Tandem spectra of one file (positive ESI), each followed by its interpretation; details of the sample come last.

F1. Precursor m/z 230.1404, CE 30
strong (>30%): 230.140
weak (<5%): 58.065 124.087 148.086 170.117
Tentative composition C12H16N5+. A better scan would help confirm this. Retention 0.7 min.
Annotated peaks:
230.140 = precursor
148.086 = C8H10N3+ loss of C4H6N2
124.087 = C6H10N3+
58.065 = C3H8N+

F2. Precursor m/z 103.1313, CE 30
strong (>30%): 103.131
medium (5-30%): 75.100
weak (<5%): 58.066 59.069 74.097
The ion is C6H16N+. The selected precursor is its M+1 isotope peak. Retention 0.7 min.

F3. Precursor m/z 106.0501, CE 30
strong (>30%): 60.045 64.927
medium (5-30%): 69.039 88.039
Likely formula C3H7NO3 ([M+H]+, ion C3H8NO3+). Likely class: Carboxylic acids and derivatives. Retention 0.8 min.
Annotated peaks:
88.039 = C3H6NO2+ loss of H2O
60.045 = C2H6NO+ loss of CH2O2
Chance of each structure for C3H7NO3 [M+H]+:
SERINE, NC(CO)C(=O)O: 0.40
something else: 0.60

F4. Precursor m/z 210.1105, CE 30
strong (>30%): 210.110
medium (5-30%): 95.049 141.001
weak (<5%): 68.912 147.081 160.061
The ion is C9H17NNaO3+. Another ion of the same compound would help confirm this. Retention 0.8 min.

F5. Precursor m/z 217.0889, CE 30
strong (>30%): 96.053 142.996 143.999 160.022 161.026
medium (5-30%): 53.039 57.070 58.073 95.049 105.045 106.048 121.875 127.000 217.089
Reads as magnesium adduct ion (MgC4H16N3O4Na+). Retention 0.8 min.

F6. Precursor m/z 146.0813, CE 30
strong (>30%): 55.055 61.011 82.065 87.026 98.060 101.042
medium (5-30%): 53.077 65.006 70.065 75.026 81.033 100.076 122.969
The ion is C6H12NO3+. The spectrum may be mixed. Retention 0.8 min.

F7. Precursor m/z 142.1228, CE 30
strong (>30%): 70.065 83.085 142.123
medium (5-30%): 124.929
Likely formula C8H15NO ([M+H]+, ion C8H16NO+). Retention 0.8 min.
Annotated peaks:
142.123 = precursor
83.085 = C6H11+ loss of C2H5NO
70.065 = C4H8N+ loss of C4H8O

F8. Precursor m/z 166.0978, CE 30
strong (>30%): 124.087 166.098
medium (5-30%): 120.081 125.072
Likely formula C8H11N3O ([M+H]+, ion C8H12N3O+). Retention 0.8 min.
Annotated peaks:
166.098 = precursor
125.072 = C6H9N2O+ loss of C2H3N
124.087 = C6H10N3+ loss of C2H2O

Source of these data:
Sample origin: Arabidopsis thaliana
Mass spectrometer: Thermo Q Exactive HF hybrid Orbitrap
Run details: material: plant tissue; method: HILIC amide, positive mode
Data set: Arabidopsis Nit1 knockout metabolomics
